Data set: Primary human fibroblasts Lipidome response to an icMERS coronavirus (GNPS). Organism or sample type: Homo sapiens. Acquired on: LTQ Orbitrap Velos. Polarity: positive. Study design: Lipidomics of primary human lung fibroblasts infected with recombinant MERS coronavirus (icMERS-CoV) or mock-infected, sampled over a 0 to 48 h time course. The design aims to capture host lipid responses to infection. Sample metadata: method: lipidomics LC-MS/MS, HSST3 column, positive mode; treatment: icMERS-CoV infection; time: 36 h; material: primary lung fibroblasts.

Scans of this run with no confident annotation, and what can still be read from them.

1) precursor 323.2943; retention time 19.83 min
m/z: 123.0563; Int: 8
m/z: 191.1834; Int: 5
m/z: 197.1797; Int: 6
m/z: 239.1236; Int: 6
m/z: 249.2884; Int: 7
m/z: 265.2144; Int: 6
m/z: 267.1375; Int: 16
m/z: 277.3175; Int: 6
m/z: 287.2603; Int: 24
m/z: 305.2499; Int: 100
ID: Best ion formula, uncertain: C21H39O2+. A better scan would help confirm this. Some main peaks are unassigned, so the spectrum may be mixed.

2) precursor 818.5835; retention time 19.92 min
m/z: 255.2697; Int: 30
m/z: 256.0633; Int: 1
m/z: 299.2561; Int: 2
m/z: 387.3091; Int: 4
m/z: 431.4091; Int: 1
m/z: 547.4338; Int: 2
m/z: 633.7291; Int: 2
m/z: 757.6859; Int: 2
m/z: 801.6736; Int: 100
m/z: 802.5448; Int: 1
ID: Ion formula C40H84NO15+; adduct and structure open. A better scan would help confirm this. Some main peaks are unassigned, so the spectrum may be mixed.

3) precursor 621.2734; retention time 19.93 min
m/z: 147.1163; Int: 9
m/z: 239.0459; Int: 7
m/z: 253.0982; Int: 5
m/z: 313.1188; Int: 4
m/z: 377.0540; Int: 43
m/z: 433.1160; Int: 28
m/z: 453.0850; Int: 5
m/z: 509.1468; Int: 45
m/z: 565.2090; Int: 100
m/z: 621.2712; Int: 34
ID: Neutral losses: C4H8 to 565.2090. Small ions: 147.1163 C11H15+.

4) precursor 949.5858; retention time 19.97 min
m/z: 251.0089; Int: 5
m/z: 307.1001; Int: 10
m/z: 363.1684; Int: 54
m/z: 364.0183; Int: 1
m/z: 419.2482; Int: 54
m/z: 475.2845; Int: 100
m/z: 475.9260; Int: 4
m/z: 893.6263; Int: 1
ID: Best ion formula, uncertain: C56H87O8P2+. A better scan would help confirm this.
Possible structures for C28H43O4P [2M+H]+ (probability): 0.29 bis(2,4-ditert-butylphenyl) hydrogen phosphate, CC(C)(C)c1ccc(OP(=O)(O)Oc2ccc(C(C)(C)C)cc2C(C)(C)C)c(C(C)(C)C)c1; 0.03 bis(2,6-ditert-butylphenyl) hydrogen phosphate, CC(C)(C)c1cccc(C(C)(C)C)c1OP(=O)(O)Oc1c(C(C)(C)C)cccc1C(C)(C)C; 0.68 something else

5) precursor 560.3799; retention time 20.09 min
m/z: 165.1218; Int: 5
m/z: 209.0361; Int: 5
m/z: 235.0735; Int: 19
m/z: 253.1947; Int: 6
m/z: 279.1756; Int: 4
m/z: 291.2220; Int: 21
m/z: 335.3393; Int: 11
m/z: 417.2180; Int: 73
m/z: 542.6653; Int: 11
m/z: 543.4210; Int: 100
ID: Best ion formula, uncertain: C29H54NO9+. A better scan would help confirm this. Some main peaks are unassigned, so the spectrum may be mixed.

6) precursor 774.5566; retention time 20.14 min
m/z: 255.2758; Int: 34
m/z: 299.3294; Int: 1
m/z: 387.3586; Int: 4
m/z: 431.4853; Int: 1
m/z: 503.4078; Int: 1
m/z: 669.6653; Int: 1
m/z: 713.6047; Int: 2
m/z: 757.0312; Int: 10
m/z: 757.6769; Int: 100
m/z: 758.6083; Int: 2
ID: Ion formula C38H80NO14+; adduct and structure open. A better scan would help confirm this. Some main peaks are unassigned, so the spectrum may be mixed.

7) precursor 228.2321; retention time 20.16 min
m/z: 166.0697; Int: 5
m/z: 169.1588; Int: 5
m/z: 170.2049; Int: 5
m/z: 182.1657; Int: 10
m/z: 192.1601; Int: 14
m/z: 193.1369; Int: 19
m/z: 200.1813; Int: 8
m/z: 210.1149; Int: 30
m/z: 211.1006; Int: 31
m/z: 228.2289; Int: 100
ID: Neutral losses: C3H9N to 169.1588.

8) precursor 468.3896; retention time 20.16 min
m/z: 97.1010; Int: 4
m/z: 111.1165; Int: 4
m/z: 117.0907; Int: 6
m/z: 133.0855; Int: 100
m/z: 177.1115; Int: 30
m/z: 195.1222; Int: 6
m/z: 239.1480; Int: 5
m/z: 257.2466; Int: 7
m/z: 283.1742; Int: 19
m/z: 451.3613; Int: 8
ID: Tentatively Hexaethylene glycol monododecyl ether, CCCCCCCCCCCCOCCOCCOCCOCCOCCOCCO or a related isomer (C24H50O7, [M+NH4]+).
Fragment ions: 97.1010 C7H13+; 111.1165 C8H15+; 117.0907 C6H13O2+; 195.1222 C8H19O5+; 239.1480 C10H23O6+; 257.2466 C16H33O2+; 283.1742 C12H27O7+; 451.3613 C24H51O7+
Possible structures for C24H50O7 [M+NH4]+ (probability): 0.34 Hexaethylene glycol monododecyl ether, CCCCCCCCCCCCOCCOCCOCCOCCOCCOCCO; 0.66 something else
